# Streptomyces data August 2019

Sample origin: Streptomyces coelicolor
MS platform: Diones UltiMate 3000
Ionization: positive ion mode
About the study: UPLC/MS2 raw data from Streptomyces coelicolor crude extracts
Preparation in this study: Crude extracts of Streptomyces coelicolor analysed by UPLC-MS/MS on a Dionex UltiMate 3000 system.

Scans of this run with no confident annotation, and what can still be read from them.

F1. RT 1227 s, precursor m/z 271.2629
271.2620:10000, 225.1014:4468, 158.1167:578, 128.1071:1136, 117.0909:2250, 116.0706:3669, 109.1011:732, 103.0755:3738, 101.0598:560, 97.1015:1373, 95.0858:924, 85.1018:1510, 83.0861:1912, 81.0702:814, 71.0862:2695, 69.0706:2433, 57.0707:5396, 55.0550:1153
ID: By mass alone: 117.0909 C6H13O2+, 103.0755 C5H11O2+, 101.0598 C5H9O2+, 97.1015 C7H13+, 85.1018 C6H13+, 83.0861 C6H11+, 71.0862 C5H11+, 69.0706 C5H9+, 57.0707 C4H9+, 55.0550 C4H7+.

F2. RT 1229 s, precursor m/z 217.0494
217.0488:10000 [C12H9O4+ (precursor)], 199.0747:454, 189.0899:1138, 189.0540:6714 [C11H9O3+ (loss of CO)], 179.8819:81, 178.0341:90, 175.0746:99, 171.0799:285, 147.0792:85, 130.9643:70
ID: Best ion formula, uncertain: C12H9O4+.

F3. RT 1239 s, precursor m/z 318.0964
301.0697:2903 [C16H13O6+ (loss of NH3)], 283.0583:1100 [C16H11O5+ (loss of H2O + NH3)], 273.0746:1417 [C15H13O5+ (loss of CH3NO)], 261.0379:726 [C13H9O6+ (loss of C3H7N)], 259.0592:3311 [C14H11O5+ (loss of C2H5NO)], 243.0286:344, 235.0593:2678 [C12H11O5+ (loss of C4H5NO)], 231.0641:1542 [C13H11O4+ (loss of C3H5NO2)], 219.0285:355, 218.0525:310, 217.0488:10000 [C12H9O4+], 195.0286:275, 193.0490:3176 [C10H9O4+], 191.0700:323, 189.0538:1294 [C11H9O3+], 167.0335:1010 [C8H7O4+], 151.0385:2842 [C8H7O3+], 123.0439:408 [C7H7O2+]
ID: Best ion formula, uncertain: C16H16NO6+.

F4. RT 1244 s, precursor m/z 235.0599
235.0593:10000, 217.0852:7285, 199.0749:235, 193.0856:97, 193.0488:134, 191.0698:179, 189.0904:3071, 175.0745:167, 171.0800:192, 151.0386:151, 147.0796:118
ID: Reads as calcium adduct ion (CaC7H14N3O2Na+).

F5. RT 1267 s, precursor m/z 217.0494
217.0489:10000 [C12H9O4+ (precursor)], 199.0747:381, 189.0898:1024, 189.0540:6577 [C11H9O3+ (loss of CO)], 175.0745:207, 171.0800:124, 128.9710:85, 101.0995:91, 61.9897:98
ID: Best ion formula, uncertain: C12H9O4+.

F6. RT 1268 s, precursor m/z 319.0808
301.0695:1504 [C16H13O6+ (loss of H2O)], 283.0590:1245 [C16H11O5+ (loss of 2 H2O)], 273.0745:419 [C15H13O5+ (loss of CH2O2)], 261.0389:113, 259.0591:649 [C14H11O5+ (loss of C2H4O2)], 255.0637:105, 235.0594:302, 231.0643:558 [C13H11O4+ (loss of C3H4O3)], 217.0488:1180 [C12H9O4+], 195.0283:1376 [C9H7O5+], 193.0492:276, 191.0322:106, 189.0536:126, 177.0177:350, 169.0488:148, 167.0333:3281 [C8H7O4+], 151.0385:10000 [C8H7O3+], 125.0595:368
ID: [M+H]+ of C16H14O7, probably SEK-4b, Cc1cc(O)cc2c1C(=O)CC(O)(Cc1cc(O)cc(=O)o1)O2.
Structure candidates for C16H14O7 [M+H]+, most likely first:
SEK-4b, Cc1cc(O)cc2c1C(=O)CC(O)(Cc1cc(O)cc(=O)o1)O2: 76%
Cc1cc(O)cc2oc(CC(=O)CC(=O)CC(=O)O)cc(=O)c12: 4%
none of these: 20%

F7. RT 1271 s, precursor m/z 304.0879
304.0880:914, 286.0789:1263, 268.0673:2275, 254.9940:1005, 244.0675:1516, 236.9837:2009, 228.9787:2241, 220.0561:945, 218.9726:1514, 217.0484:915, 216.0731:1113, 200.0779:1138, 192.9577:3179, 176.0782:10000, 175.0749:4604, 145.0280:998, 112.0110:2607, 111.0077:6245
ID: Mass differences fit 2 H2O to 268.0673. Ranked ion formulas (unconfirmed): C11H19N3O3PS+, score 0.14.

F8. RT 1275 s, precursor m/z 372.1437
372.1426:10000 [C20H22NO6+ (precursor)], 355.1161:4976 [C20H19O6+ (loss of NH3)], 354.1320:650 [C20H20NO5+ (loss of H2O)], 337.1054:695 [C20H17O5+ (loss of H2O + NH3)], 309.1097:920, 261.0749:3704 [C14H13O5+], 243.0643:682 [C14H11O4+], 219.0645:9795 [C12H11O4+], 215.0695:2228 [C13H11O3+], 185.1282:480, 180.0647:890 [C9H10NO3+], 156.0650:609 [C7H10NO3+], 138.0548:692 [C7H8NO2+], 121.0283:1671 [C7H5O2+], 116.0703:939 [C5H10NO2+], 95.0495:1107 [C6H7O+], 86.0969:2874 [C5H12N+], 70.0657:1855 [C4H8N+]
ID: C20H22NO6+; most likely C20H21NO6 as [M+H]+. No structure assigned.

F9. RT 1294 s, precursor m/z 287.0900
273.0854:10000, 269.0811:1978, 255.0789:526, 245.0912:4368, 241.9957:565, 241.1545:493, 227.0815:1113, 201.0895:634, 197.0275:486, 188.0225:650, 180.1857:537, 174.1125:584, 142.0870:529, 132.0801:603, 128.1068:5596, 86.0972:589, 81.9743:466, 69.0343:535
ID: By mass alone: 132.0801 C9H10N+, 86.0972 C5H12N+.

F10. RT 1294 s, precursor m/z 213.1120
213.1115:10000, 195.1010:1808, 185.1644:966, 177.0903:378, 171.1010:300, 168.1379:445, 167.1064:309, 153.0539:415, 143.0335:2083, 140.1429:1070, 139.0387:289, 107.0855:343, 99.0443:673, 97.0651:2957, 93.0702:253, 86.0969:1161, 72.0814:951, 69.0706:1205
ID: Mass differences fit H2O to 195.1010, 2 H2O to 177.0903, C2H2O to 171.1010, CH2O2 to 167.1064. By mass alone: 107.0855 C8H11+, 99.0443 C5H7O2+, 97.0651 C6H9O+, 93.0702 C7H9+, 72.0814 C4H10N+, 69.0706 C5H9+.

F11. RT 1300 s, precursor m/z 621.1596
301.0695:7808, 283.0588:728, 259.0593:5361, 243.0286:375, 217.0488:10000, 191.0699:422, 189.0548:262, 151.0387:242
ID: Ranked ion formulas (unconfirmed): C32H29O13+, score 0.49.

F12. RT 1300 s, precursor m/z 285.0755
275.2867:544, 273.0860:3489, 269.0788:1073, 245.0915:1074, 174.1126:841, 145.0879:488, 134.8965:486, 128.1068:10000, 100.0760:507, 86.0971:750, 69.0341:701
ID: Best ion formula, uncertain: C16H13O5+. A better scan would help confirm this. Much of the strong signal is not assigned to this ion.

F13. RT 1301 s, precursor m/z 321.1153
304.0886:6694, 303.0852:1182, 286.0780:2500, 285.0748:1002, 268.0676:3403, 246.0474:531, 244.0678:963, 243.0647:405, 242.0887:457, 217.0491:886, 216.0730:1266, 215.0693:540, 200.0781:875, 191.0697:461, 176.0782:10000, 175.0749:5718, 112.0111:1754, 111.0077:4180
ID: Best ion formula, uncertain: C16H18NO6+. What was isolated is the M+1 isotope of that ion.

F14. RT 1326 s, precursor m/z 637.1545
319.0810:290, 301.0694:10000 [C16H13O6+], 283.0588:539 [C16H11O5+], 273.0746:358, 259.0590:7412 [C14H11O5+], 243.0279:300, 235.0596:245, 231.0643:153, 217.0487:6904 [C12H9O4+], 195.0282:481 [C9H7O5+], 193.0489:647 [C10H9O4+], 191.0697:113, 189.0526:163, 153.0180:200, 151.0385:2242 [C8H7O3+], 127.0387:551 [C6H7O3+]
ID: Best ion formula, uncertain: C32H29O14+.

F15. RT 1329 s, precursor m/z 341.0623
341.0619:10000 [C16H14NaO7+ (precursor)], 323.0516:303 [C16H12NaO6+ (loss of H2O)], 299.0520:399 [C14H12NaO6+ (loss of C2H2O)], 297.0735:129, 257.0410:1521 [C12H10NaO5+ (loss of C4H4O2)], 217.0100:4622 [C9H6NaO5+], 191.0312:272 [C8H8NaO4+], 174.9996:185 [C7H4NaO4+], 173.0211:183
ID: [M+Na]+ of C16H14O7; best candidate, uncertain: SEK-4b, Cc1cc(O)cc2c1C(=O)CC(O)(Cc1cc(O)cc(=O)o1)O2.
Structure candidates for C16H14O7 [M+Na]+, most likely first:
SEK-4b, Cc1cc(O)cc2c1C(=O)CC(O)(Cc1cc(O)cc(=O)o1)O2: 67%
none of these: 33%

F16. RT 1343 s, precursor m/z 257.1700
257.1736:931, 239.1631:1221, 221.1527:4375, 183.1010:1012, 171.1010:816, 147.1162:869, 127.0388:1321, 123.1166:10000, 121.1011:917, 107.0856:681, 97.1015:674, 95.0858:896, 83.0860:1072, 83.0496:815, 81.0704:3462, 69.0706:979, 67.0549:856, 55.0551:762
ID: By mass alone: 123.1166 C9H15+, 121.1011 C9H13+, 107.0856 C8H11+, 97.1015 C7H13+, 95.0858 C7H11+, 83.0860 C6H11+, 83.0496 C5H7O+, 81.0704 C6H9+, 69.0706 C5H9+, 67.0549 C5H7+, 55.0551 C4H7+.

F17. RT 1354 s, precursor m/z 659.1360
341.0619:10000 [C16H14NaO7+], 323.0505:111, 257.0411:1052 [C12H10NaO5+], 217.0101:1029 [C9H6NaO5+]
ID: Best ion formula, uncertain: C32H28NaO14+.

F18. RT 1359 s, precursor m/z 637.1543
301.0694:9194 [C16H13O6+], 283.0589:723 [C16H11O5+], 259.0591:5938 [C14H11O5+], 243.0280:402 [C13H7O5+], 235.0590:391, 217.0487:10000 [C12H9O4+], 193.0492:298, 189.0527:262, 151.0386:387, 127.0385:101
ID: Best ion formula, uncertain: C32H29O14+.

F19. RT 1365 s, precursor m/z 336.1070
319.0795:446 [C16H15O7+ (loss of NH3)], 301.0695:9961 [C16H13O6+ (loss of H2O + NH3)], 283.0588:677 [C16H11O5+ (loss of 2 H2O + NH3)], 259.0591:10000 [C14H11O5+ (loss of C2H7NO2)], 243.0284:366, 217.0487:8354 [C12H9O4+], 195.0284:557 [C9H7O5+], 193.0491:681 [C10H9O4+], 191.0693:227, 189.0528:262, 153.0181:227, 151.0384:3025 [C8H7O3+], 127.0387:797 [C6H7O3+], 125.0593:130, 111.0077:150
ID: [M+NH4]+ of C16H14O7; best candidate, uncertain: SEK-4b, Cc1cc(O)cc2c1C(=O)CC(O)(Cc1cc(O)cc(=O)o1)O2.
Structure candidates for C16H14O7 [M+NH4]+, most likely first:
SEK-4b, Cc1cc(O)cc2c1C(=O)CC(O)(Cc1cc(O)cc(=O)o1)O2: 70%
CC1(O)CC(=O)c2c(Cc3cc(O)cc(=O)o3)cc(O)cc2O1: 4%
none of these: 26%

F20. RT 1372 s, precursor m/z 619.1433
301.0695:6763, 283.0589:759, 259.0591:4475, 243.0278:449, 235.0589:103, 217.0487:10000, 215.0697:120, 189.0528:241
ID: Ranked ion formulas (unconfirmed): C25H32O16P+, score 0.46; C32H27O13+, score 0.18; C30H28NaO13+, score 0.14.

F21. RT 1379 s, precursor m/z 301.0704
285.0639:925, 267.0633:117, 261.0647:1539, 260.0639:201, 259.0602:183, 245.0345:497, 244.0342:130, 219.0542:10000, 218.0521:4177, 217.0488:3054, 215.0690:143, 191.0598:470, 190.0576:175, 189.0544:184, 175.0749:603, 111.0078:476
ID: Best ion formula, uncertain: C16H13O6+. Possibly formed in the source. Much of the strong signal is not assigned to this ion.

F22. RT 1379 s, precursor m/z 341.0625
341.0618:10000 [C16H14NaO7+ (precursor)], 323.0513:324 [C16H12NaO6+ (loss of H2O)], 299.0516:289 [C14H12NaO6+ (loss of C2H2O)], 257.0409:2404 [C12H10NaO5+ (loss of C4H4O2)], 245.0715:69, 217.0101:2876 [C9H6NaO5+], 216.9890:103, 191.0308:113, 173.0206:95, 125.9512:51
ID: [M+Na]+ of C16H14O7; best candidate, uncertain: SEK-4b, Cc1cc(O)cc2c1C(=O)CC(O)(Cc1cc(O)cc(=O)o1)O2.
Structure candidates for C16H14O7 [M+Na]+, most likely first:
SEK-4b, Cc1cc(O)cc2c1C(=O)CC(O)(Cc1cc(O)cc(=O)o1)O2: 67%
none of these: 33%

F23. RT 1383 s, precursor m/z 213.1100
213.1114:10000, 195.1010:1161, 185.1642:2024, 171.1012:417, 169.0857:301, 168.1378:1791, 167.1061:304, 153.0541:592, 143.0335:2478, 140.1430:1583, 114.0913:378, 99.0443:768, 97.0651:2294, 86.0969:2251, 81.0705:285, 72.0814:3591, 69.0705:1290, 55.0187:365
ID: By mass alone: 72.0814 C4H10N+, 69.0705 C5H9+.

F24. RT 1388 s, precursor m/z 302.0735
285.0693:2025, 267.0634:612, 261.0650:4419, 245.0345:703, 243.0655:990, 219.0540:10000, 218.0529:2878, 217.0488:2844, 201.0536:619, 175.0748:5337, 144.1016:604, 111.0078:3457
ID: The ion is C16H13O6+. What was isolated is the M+1 isotope of that ion.

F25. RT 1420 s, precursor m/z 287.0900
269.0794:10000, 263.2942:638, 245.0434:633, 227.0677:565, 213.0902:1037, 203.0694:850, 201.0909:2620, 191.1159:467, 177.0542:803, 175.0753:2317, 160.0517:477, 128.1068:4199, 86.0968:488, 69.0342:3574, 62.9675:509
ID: Mass differences fit H2O to 269.0794, C2H2O3 to 213.0902. By mass alone: 69.0342 C4H5O+.
